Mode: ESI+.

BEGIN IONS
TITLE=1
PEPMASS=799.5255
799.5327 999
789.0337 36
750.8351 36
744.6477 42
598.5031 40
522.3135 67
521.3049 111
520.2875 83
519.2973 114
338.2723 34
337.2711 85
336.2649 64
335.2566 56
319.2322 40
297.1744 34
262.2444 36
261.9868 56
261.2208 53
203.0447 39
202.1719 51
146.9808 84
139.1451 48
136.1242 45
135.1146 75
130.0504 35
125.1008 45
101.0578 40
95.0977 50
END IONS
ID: Small ions: 130.0504 C5H8NO3+. RT = 13.2 min

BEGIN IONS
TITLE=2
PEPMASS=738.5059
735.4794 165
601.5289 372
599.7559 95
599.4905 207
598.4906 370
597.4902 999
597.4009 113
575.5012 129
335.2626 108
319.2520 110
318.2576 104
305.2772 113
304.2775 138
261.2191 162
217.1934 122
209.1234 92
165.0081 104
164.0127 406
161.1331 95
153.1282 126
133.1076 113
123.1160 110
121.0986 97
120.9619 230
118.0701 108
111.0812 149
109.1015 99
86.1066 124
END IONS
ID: Ion formula C39H74NNaO8P+; adduct and structure open. Likely class: Glycerophospholipids. This ion alone may not settle the call. RT = 12.8 min.
Peaks: 109.1015 = C8H13+; 111.0812 = C7H11O+; 123.1160 = C9H15+; 153.1282 = C10H17O+; 161.1331 = C12H17+; 335.2626 = C24H33N+•; 601.5289 = C36H74O4P+

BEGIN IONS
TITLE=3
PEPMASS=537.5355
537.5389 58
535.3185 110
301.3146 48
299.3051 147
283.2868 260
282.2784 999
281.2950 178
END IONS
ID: [M+H]+ of C34H68N2O2; a weak lead is N-[2-(hexadecanoylamino)ethyl]hexadecanamide, CCCCCCCCCCCCCCCC(=O)NCCNC(=O)CCCCCCCCCCCCCCC or something close to it. Likely class: Fatty Acyls. RT = 12.8 min.
Peaks: 281.2950 = C18H37N2+; 282.2784 = C18H36NO+; 299.3051 = C18H39N2O+; 537.5389 = C34H69N2O2+ precursor
Possible structures for C34H68N2O2 [M+H]+ (probability): N-[2-(hexadecanoylamino)ethyl]hexadecanamide, CCCCCCCCCCCCCCCC(=O)NCCNC(=O)CCCCCCCCCCCCCCC 0.65; something else 0.35

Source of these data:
Organism: Solanum tuberosum
MS platform: maXis Impact
Strain: All Blue
Method: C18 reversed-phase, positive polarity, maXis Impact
Material: potato tuber
Flesh color: Purple
Treatment: Fries
Dataset: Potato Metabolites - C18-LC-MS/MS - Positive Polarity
